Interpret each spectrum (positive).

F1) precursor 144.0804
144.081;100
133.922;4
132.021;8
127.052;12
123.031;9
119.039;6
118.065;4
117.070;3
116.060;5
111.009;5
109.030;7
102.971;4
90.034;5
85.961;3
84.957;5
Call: Ion formula C10H10N+; adduct and structure open. A better scan would help confirm this. It comes off at 1.4 min.

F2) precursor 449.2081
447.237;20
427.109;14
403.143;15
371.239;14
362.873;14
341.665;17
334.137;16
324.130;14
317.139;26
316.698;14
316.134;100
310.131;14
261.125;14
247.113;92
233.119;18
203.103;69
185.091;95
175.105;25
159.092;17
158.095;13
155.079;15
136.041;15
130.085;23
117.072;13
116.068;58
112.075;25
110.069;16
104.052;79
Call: Likely formula C18H32N4O7S ([M+H]+, ion C18H33N4O7S+). It comes off at 1.5 min.
Peak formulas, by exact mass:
  104.052 C4H10NS+
  112.075 C6H10NO+
  130.085 C6H12NO2+
  158.095 C11H12N+
  159.092 C10H11N2+
  185.091 C8H13N2O3+
  203.103 C8H15N2O4+
  233.119 C11H21O3S+
  247.113 C15H19OS+
  261.125 C11H21N2O3S+ (C7H12N2O4 lost)
  310.131 C12H24NO6S+ (C6H9N3O lost)
  324.130 C15H20N2O6+•
  334.137 C16H20N3O5+ (C2H13NO2S lost)
  371.239 C18H33N3O5+•
Possible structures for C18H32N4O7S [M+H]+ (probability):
  0.38 CSCCC(NC(=O)C(NC(=O)C(N)C(C)O)C(C)O)C(=O)N1CCCC1C(=O)O
  0.62 not listed

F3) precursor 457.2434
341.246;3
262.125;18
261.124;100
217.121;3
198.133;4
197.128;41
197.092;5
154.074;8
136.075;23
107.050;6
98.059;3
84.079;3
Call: Tentatively Mabetailiamide, CC(C)C1NC(=O)C2CCCN2C(=O)C(Cc2ccc(O)cc2)NC(=O)C2CCCN2C1=O or a related isomer (C24H32N4O5, [M+H]+). It comes off at 1.5 min.
Peak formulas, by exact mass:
  136.075 C8H10NO+
  197.092 C9H13N2O3+
  197.128 C10H17N2O2+
  261.124 C14H17N2O3+ (C10H16N2O2 lost)
Possible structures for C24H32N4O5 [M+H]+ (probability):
  0.57 Mabetailiamide, CC(C)C1NC(=O)C2CCCN2C(=O)C(Cc2ccc(O)cc2)NC(=O)C2CCCN2C1=O
  0.43 not listed

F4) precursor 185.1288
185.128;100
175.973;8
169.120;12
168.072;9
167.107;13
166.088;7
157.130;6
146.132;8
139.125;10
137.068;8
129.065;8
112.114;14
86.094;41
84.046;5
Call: Ion formula probably C9H17N2O2+. It comes off at 1.5 min.

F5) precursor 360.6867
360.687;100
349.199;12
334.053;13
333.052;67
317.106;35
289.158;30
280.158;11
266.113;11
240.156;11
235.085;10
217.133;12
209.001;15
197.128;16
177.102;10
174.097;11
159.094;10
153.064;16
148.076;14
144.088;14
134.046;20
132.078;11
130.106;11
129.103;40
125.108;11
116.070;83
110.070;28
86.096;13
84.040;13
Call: Small ions: 125.108 C7H13N2+, 116.070 C5H10NO2+, 86.096 C5H12N+. Possible markers: 86.096 (leucine or isoleucine immonium). Formula: undetermined. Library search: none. It comes off at 1.5 min.

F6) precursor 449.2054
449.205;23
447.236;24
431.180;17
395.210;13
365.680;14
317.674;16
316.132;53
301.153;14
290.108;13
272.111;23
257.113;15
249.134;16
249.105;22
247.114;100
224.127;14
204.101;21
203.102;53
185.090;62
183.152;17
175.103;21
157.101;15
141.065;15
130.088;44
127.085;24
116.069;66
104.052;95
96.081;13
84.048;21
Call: Likely formula C18H32N4O7S ([M+H]+, ion C18H33N4O7S+). It comes off at 1.5 min.
Peak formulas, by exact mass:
  96.081 C6H10N+
  104.052 C4H10NS+
  127.085 C6H11N2O+
  141.065 C6H9N2O2+
  157.101 C12H13+
  185.090 C8H13N2O3+
  203.102 C8H15N2O4+
  204.101 C12H14NO2+
  224.127 C12H18NO3+
  247.114 C15H19OS+
  257.113 C11H17N2O5+ (C7H16N2O2S lost)
  316.132 C13H22N3O4S+ (C5H11NO3 lost)
  449.205 C18H33N4O7S+ precursor
Possible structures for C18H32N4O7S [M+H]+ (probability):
  0.54 CSCCC(NC(=O)C(NC(=O)C(N)C(C)O)C(C)O)C(=O)N1CCCC1C(=O)O
  0.46 not listed

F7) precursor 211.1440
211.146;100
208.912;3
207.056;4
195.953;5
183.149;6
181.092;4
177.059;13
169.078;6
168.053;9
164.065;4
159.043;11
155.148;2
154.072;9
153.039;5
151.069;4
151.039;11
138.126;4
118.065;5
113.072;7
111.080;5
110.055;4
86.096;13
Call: Neutral losses: CO to 183.149. Small ions: 86.096 C5H12N+. Possible markers: 86.096 (leucine or isoleucine immonium). Formula: undetermined. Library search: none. It comes off at 1.5 min.

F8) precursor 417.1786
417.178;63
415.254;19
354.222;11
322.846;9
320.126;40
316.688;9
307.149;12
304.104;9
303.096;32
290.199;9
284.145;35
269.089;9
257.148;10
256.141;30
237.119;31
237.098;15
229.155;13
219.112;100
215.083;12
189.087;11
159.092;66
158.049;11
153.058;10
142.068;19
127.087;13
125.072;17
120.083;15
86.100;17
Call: Tentatively O=C(O)CC(NC(=O)C(Cc1c[nH]c2ccccc12)NC(=O)C1CCCN1)C(=O)O or a related isomer (C20H24N4O6, [M+H]+). A better scan would help confirm this. It comes off at 1.5 min.
Peak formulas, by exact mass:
  127.087 C6H11N2O+
  159.092 C10H11N2+
  189.087 C7H13N2O4+
  219.112 C12H15N2O2+ (C8H10N2O4 lost)
  237.098 C10H13N4O3+ (C10H12O3 lost)
  237.119 C7H17N4O5+ (C13H8O lost)
  256.141 C12H20N2O4+•
  257.148 C12H21N2O4+ (C8H4N2O2 lost)
  269.089 C15H13N2O3+ (C5H12N2O3 lost)
  303.096 C15H15N2O5+ (C5H10N2O lost)
  307.149 C15H21N3O4+•
  417.178 C20H25N4O6+ precursor
Possible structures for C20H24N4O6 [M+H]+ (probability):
  0.58 O=C(O)CC(NC(=O)C(Cc1c[nH]c2ccccc12)NC(=O)C1CCCN1)C(=O)O
  0.42 not listed

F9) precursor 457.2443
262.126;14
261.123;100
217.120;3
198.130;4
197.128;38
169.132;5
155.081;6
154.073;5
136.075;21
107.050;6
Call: Tentatively Mabetailiamide, CC(C)C1NC(=O)C2CCCN2C(=O)C(Cc2ccc(O)cc2)NC(=O)C2CCCN2C1=O or a related isomer (C24H32N4O5, [M+H]+). It comes off at 1.5 min.
Peak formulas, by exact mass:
  107.050 C7H7O+
  136.075 C8H10NO+
  155.081 C7H11N2O2+
  169.132 C9H17N2O+
  197.128 C10H17N2O2+
  261.123 C14H17N2O3+ (C10H16N2O2 lost)
Possible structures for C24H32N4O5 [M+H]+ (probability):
  0.58 Mabetailiamide, CC(C)C1NC(=O)C2CCCN2C(=O)C(Cc2ccc(O)cc2)NC(=O)C2CCCN2C1=O
  0.42 not listed

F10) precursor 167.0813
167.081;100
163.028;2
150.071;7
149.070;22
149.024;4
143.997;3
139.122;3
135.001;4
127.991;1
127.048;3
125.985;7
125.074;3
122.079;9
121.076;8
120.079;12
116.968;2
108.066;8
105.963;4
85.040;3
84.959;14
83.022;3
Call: Ion formula C8H11N2O2+; adduct and structure open. A better scan would help confirm this. It comes off at 1.4 min.

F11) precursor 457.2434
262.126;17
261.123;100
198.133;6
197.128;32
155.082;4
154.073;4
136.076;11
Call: Tentatively Mabetailiamide, CC(C)C1NC(=O)C2CCCN2C(=O)C(Cc2ccc(O)cc2)NC(=O)C2CCCN2C1=O or a related isomer (C24H32N4O5, [M+H]+). Class: Carboxylic acids and derivatives. It comes off at 1.5 min.
Peak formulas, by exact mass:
  136.076 C8H10NO+
  155.082 C7H11N2O2+
  197.128 C10H17N2O2+
  261.123 C14H17N2O3+ (C10H16N2O2 lost)
Possible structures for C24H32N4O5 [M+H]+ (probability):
  0.59 Mabetailiamide, CC(C)C1NC(=O)C2CCCN2C(=O)C(Cc2ccc(O)cc2)NC(=O)C2CCCN2C1=O
  0.41 not listed

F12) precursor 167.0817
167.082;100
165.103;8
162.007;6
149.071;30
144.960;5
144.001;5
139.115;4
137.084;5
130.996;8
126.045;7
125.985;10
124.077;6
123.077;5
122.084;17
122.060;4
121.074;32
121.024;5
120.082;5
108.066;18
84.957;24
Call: Ion formula C8H11N2O2+; adduct and structure open. A better scan would help confirm this. It comes off at 1.3 min.

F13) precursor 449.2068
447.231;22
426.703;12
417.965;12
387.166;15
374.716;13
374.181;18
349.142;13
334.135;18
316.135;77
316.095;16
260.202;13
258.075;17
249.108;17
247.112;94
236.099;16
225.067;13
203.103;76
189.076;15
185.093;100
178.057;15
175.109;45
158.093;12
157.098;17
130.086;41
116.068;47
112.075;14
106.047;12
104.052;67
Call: Likely formula C18H32N4O7S ([M+H]+, ion C18H33N4O7S+). It comes off at 1.6 min.
Peak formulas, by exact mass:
  104.052 C4H10NS+
  112.075 C6H10NO+
  130.086 C6H12NO2+
  175.109 C10H13N3+•
  185.093 C8H13N2O3+
  203.103 C8H15N2O4+
  249.108 C9H17N2O6+
  258.075 C6H16N3O6S+ (C12H17NO lost)
  316.095 C12H18N3O5S+ (C6H15NO2 lost)
  334.135 C17H22N2O3S+•
  349.142 C14H25N2O6S+ (C4H8N2O lost)
  387.166 C16H27N4O5S+ (C2H6O2 lost)
Possible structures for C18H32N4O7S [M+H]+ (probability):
  0.44 CSCCC(NC(=O)C(NC(=O)C(N)C(C)O)C(C)O)C(=O)N1CCCC1C(=O)O
  0.03 CSCCC(NC(=O)C1CCCN1C(=O)C(NC(=O)C(N)C(C)O)C(C)O)C(=O)O (in silico)
  0.53 not listed

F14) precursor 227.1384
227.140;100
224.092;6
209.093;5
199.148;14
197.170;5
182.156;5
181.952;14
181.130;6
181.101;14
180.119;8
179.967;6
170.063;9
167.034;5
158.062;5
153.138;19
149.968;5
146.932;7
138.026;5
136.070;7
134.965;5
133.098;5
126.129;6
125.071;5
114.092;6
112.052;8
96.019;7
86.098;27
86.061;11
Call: Likely formula C11H18N2O3 ([M+H]+, ion C11H19N2O3+). It comes off at 1.6 min.

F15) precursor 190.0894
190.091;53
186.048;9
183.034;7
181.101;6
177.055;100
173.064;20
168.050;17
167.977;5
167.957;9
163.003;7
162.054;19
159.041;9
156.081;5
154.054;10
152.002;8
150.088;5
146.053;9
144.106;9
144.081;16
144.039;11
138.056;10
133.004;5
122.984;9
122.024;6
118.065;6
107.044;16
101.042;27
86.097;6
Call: Neutral losses: NH3 to 173.064. Small ions: 86.097 C5H12N+. Formula: undetermined. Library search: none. It comes off at 1.4 min.

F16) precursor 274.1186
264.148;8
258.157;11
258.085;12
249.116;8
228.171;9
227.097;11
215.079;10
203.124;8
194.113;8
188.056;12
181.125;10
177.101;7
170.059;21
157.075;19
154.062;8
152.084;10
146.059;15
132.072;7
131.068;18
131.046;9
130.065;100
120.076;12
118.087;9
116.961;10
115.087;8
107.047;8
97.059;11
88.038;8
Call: Ion formula probably C14H16N3O3+. It comes off at 1.5 min.
Peak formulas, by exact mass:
  88.038 C3H6NO2+ (C11H10N2O lost)
  115.087 C5H11N2O+ (C9H5NO2 lost)
  120.076 C3H10N3O2+ (C11H6O lost)
  130.065 C9H8N+ (C5H8N2O3 lost)
  146.059 C9H8NO+ (C5H8N2O2 lost)
  157.075 C10H9N2+ (C4H7NO3 lost)
  170.059 C11H8NO+ (C3H8N2O2 lost)
  177.101 C10H13N2O+ (C4H3NO2 lost)
  215.079 C12H11N2O2+ (C2H5NO lost)
  258.085 C13H12N3O3+ (CH4 lost)

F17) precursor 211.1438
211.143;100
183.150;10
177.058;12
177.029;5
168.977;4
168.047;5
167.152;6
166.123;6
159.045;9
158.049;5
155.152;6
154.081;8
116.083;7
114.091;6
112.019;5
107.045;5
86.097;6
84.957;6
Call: Ion formula probably C11H19N2O2+. It comes off at 1.5 min.

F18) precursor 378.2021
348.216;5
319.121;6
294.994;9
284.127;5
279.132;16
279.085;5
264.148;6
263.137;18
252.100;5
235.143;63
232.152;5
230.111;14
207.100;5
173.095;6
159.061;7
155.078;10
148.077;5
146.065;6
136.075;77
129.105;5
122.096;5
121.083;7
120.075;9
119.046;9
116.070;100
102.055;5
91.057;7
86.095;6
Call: Tentatively Tyr-Val-Pro, CC(C)C(NC(=O)C(N)Cc1ccc(O)cc1)C(=O)N1CCCC1C(=O)O or a related isomer (C19H27N3O5, [M+H]+). It comes off at 1.3 min.
Peak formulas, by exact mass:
  86.095 C5H12N+
  102.055 C4H8NO2+
  116.070 C5H10NO2+
  119.046 C3H7N2O3+
  122.096 C8H12N+
  136.075 C8H10NO+
  173.095 C12H13O+
  230.111 C9H16N3O4+ (C10H12O lost)
  232.152 C11H22NO4+ (C8H6N2O lost)
  235.143 C13H19N2O2+ (C6H9NO3 lost)
  252.100 C16H14NO2+ (C3H14N2O3 lost)
  263.137 C14H19N2O3+ (C5H9NO2 lost)
  264.148 C17H18N3+ (C2H10O5 lost)
  279.132 C14H19N2O4+ (C5H9NO lost)
  284.127 C17H18NO3+ (C2H10N2O2 lost)
Possible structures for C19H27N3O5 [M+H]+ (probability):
  0.63 Tyr-Val-Pro, CC(C)C(NC(=O)C(N)Cc1ccc(O)cc1)C(=O)N1CCCC1C(=O)O
  0.06 Val-Tyr-Pro, CC(C)C(N)C(=O)NC(Cc1ccc(O)cc1)C(=O)N1CCCC1C(=O)O
  0.31 not listed

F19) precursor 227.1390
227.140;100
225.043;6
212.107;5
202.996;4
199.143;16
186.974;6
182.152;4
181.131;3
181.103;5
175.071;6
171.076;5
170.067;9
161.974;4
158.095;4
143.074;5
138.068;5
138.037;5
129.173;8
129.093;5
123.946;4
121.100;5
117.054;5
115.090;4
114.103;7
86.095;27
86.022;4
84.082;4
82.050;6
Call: Likely formula C11H18N2O3 ([M+H]+, ion C11H19N2O3+). It comes off at 1.6 min.

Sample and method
Species named by the depositors: Homo sapiens
Mass spectrometer: maXis
Sample: material: culture supernatant; strain: Propionibacterium acnes HL005PA2; setting: anaerobic; medium: reinforced clostridial medium; extract: SPE, 100% methanol elution; method: C18 reverse phase, positive ESI, maXis Impact HD
Title: HMP cultures full set
MassIVE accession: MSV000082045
